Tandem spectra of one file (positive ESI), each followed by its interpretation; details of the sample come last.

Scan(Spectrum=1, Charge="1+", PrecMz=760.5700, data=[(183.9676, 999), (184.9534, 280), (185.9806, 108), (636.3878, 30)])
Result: Tentative composition C45H78NO8+. This scan alone may not settle the call. Some main peaks are unassigned, so the spectrum may be mixed. RT 1160 s.

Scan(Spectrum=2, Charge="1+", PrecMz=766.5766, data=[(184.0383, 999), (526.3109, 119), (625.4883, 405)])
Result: Tentative composition C44H81NO7P+. This scan alone may not settle the call. Confidence 0.70. RT 1174 s.
Fragment ions: 184.0383 = C11H6NO2+

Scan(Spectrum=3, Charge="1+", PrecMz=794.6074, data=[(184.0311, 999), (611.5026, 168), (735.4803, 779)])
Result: Tentatively the lipid PC 38:3 (C46H86NO8P, [M+H-H2O]+). This scan alone may not settle the call. Confidence 0.61. RT 1199 s.

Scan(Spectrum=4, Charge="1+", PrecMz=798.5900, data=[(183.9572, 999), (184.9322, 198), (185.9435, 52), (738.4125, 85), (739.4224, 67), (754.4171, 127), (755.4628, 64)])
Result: Tentative composition C45H83NO8P+. What was isolated is the M+2 isotope of that ion. RT 1185 s.

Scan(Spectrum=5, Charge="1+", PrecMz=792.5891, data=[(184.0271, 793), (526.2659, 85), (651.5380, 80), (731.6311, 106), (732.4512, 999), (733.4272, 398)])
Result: Tentative composition C46H83NO7P+. Some main peaks are unassigned, so the spectrum may be mixed. RT 1193 s.

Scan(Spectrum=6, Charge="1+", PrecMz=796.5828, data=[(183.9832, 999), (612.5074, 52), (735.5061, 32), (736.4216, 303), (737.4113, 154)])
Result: Tentative composition C45H83NO8P+. This scan alone may not settle the call. Some main peaks are unassigned, so the spectrum may be mixed. RT 1180 s.

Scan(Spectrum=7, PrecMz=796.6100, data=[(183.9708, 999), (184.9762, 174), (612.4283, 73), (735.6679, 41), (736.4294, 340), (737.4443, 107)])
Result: Tentative composition C46H85NO7P+. What was isolated is the M+2 isotope of that ion. RT 1201 s.

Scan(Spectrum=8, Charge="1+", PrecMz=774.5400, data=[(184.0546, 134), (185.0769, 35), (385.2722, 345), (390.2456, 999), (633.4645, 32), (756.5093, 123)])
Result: Tentative composition C45H77NO7P+. Confidence 0.71. RT 1186 s.
Fragment ions: 756.5093 = C45H73O7P+•

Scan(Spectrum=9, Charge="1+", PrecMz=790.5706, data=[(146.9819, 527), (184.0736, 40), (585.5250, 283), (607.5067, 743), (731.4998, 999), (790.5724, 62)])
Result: Likely formula C44H82NO7P ([M+Na]+, ion C44H82NNaO7P+). Likely class: Glycerophospholipids. Confidence 0.75. RT 1197 s.
Fragment ions: 790.5724 = C44H82NNaO7P+ (precursor) | 731.4998 = C41H73NaO7P+ (C3H9N lost) | 585.5250 = C39H69O3+ | 146.9819 = C2H5NaO4P+

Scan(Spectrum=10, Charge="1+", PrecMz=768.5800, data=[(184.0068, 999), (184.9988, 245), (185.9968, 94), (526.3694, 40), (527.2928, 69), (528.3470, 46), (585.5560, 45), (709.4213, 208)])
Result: Tentative composition C44H81NO7P+. What was isolated is the M+2 isotope of that ion. Confidence 0.53. RT 1178 s.

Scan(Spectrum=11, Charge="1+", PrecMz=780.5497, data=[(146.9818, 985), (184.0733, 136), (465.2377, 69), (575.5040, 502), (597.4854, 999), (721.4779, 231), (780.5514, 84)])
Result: Likely formula C42H80NO8P ([M+Na]+, ion C42H80NNaO8P+). Likely class: Glycerophospholipids. Confidence 0.83. RT 1154 s.
Fragment ions: 780.5514 = C42H80NNaO8P+ (precursor) | 721.4779 = C39H71NaO8P+ (C3H9N lost) | 575.5040 = C37H67O4+ | 465.2377 = C23H39NaO6P+ | 146.9818 = C2H5NaO4P+

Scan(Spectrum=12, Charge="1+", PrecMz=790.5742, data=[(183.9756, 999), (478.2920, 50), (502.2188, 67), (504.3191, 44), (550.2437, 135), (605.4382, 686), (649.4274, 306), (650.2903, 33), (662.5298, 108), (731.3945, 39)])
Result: Tentative composition C46H81NO7P+. This scan alone may not settle the call. RT 1148 s.

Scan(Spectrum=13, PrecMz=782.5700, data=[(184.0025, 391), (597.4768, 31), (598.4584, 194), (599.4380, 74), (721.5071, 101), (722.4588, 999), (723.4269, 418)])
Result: Tentative composition C44H81NO8P+. This scan alone may not settle the call. Some main peaks are unassigned, so the spectrum may be mixed. RT 1156 s.

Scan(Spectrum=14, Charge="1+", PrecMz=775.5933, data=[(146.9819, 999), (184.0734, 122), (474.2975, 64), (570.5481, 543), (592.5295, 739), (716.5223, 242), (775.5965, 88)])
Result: Tentative composition C42H84N2O8P+. This scan alone may not settle the call. Confidence 0.71. RT 1166 s.
Fragment ions: 775.5965 = C42H84N2O8P+ (precursor) | 716.5223 = C39H75NO8P+ (C3H9N lost) | 592.5295 = C37H70NO4+ | 474.2975 = C24H45NO6P+ | 184.0734 = C5H15NO4P+

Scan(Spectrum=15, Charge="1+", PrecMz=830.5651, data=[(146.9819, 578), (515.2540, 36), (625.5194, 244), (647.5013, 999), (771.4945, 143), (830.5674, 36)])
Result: Likely formula C46H82NO8P ([M+Na]+, ion C46H82NNaO8P+). Likely class: Glycerophospholipids. Confidence 0.78. RT 1130 s.
Fragment ions: 830.5674 = C46H82NNaO8P+ (precursor) | 771.4945 = C43H73NaO8P+ (C3H9N lost) | 625.5194 = C41H69O4+ | 146.9819 = C2H5NaO4P+

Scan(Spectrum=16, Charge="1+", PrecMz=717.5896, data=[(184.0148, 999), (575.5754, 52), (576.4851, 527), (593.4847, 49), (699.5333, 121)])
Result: Tentative composition C40H82N2O6P+. This scan alone may not settle the call. Confidence 0.73. RT 1170 s.
Fragment ions: 575.5754 = C39H75O2+ | 184.0148 = C7H7NO3P+

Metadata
Species: Homo sapiens
Mass spectrometer: LTQ Velos ETD
Study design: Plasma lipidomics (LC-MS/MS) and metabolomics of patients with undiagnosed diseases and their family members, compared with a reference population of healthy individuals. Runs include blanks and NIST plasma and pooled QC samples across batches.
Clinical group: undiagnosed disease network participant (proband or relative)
Material: blood plasma
Method: LC-MS/MS lipidomics, positive mode
Study: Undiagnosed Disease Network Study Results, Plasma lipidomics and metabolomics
Tags: metabolomics, lipidomics, rare disease, undiagnosed diseases, plasma
Accession: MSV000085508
